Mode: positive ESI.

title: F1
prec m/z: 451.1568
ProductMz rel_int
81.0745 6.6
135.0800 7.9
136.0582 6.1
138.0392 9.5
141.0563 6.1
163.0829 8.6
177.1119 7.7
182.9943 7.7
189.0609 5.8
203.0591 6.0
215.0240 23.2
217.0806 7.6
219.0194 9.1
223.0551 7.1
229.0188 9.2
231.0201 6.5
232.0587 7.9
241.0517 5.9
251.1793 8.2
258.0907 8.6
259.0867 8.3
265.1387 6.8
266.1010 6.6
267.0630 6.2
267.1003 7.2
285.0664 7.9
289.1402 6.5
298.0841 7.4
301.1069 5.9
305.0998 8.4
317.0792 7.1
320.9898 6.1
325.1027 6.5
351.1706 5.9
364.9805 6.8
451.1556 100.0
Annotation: Neutral losses: C6H10O4 to 305.0998. Small ions: 135.0800 C9H11O+. Tentative formulas, best first: C21H22F3N4O4+ 0.10. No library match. It comes off at 230 s.

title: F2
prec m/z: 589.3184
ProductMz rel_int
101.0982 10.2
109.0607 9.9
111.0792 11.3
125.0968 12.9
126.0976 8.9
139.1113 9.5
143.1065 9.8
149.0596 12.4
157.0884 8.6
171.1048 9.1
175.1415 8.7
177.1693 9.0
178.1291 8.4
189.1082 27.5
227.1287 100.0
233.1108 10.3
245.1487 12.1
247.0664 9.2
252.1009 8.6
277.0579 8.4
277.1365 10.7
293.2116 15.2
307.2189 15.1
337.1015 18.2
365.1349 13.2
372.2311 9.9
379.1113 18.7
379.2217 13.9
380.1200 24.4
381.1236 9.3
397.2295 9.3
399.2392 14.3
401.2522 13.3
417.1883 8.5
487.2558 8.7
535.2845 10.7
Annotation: Best ion formula, uncertain: C29H49O12+. A better scan would help confirm this. It comes off at 360 s.

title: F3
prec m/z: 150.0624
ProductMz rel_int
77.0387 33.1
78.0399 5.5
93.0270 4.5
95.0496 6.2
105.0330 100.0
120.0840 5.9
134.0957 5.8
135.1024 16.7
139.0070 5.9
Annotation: Formula: undetermined. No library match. It comes off at 380 s.

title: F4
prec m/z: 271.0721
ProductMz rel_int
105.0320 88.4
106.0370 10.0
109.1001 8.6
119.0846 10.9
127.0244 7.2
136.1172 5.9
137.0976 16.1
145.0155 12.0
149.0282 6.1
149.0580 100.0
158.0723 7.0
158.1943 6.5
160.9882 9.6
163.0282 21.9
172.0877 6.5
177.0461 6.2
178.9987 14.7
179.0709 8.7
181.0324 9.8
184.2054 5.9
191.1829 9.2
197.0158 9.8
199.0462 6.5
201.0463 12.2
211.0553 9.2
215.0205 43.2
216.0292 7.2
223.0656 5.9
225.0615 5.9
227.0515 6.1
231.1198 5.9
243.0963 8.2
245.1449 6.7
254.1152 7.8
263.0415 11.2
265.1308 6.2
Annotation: Small ions: 119.0846 C9H11+, 109.1001 C8H13+. Formula: undetermined. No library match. It comes off at 392 s.

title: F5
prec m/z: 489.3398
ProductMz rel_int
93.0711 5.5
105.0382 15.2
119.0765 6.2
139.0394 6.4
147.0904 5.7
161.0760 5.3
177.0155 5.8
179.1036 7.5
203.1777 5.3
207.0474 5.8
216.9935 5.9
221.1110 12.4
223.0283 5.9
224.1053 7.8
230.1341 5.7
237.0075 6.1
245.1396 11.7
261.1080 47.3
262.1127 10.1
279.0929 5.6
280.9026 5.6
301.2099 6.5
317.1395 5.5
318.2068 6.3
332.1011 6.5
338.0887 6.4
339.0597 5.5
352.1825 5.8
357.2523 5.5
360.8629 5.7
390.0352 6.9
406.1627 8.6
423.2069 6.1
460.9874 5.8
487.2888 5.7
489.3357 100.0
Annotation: Small ions: 147.0904 C9H11N2+, 139.0394 C7H7O3+. Formula: undetermined. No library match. It comes off at 399 s.

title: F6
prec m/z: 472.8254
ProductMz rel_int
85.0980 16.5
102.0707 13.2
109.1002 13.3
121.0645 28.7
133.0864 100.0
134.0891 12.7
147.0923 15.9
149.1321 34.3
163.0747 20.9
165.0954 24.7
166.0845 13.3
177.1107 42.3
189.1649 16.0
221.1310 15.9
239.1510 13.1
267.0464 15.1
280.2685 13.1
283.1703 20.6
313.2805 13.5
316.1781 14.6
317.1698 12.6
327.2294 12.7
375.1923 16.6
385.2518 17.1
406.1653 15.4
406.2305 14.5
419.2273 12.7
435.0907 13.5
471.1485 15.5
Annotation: Small ions: 149.1321 C11H17+, 121.0645 C8H9O+, 109.1002 C8H13+. Formula: undetermined. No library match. It comes off at 435 s.

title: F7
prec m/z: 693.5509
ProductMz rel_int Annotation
177.1119 5.1
215.1273 4.1 C11H19O4+
326.3036 11.4 C20H40NO2+
337.1072 6.1
395.2458 4.1
550.5172 100.0 C35H68NO3+
551.5166 29.9
552.5336 53.4 C35H70NO3+
553.5334 15.6
554.5396 6.3
691.4941 50.6
Annotation: A weak lead: PE-Cer 35:0;O3, C37H77N2O7P, [M+H]+. (p = 0.89). It comes off at 521 s.

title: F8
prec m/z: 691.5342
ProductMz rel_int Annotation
105.0475 4.1
164.9192 4.6
266.2850 4.6
284.2885 4.4
308.2896 6.6
326.3051 5.5 C20H40NO2+
365.1360 6.5
534.5223 5.6 C35H68NO2+
547.4657 9.9
548.4750 6.1
550.5174 100.0 C35H68NO3+
551.5201 43.0
552.5298 58.5
553.5397 19.3
688.4224 4.2
689.4819 5.6
Annotation: A weak lead: PE-Cer 35:1;O3, C37H75N2O7P, [M+H]+. (p = 0.69). It comes off at 525 s.

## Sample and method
Organism: Homo sapiens
Acquired on: maXis
Study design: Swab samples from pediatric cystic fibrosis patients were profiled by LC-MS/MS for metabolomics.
Clinical group: pediatric cystic fibrosis
Method: maXis LC-MS/MS
Study: Pediatric CF samples
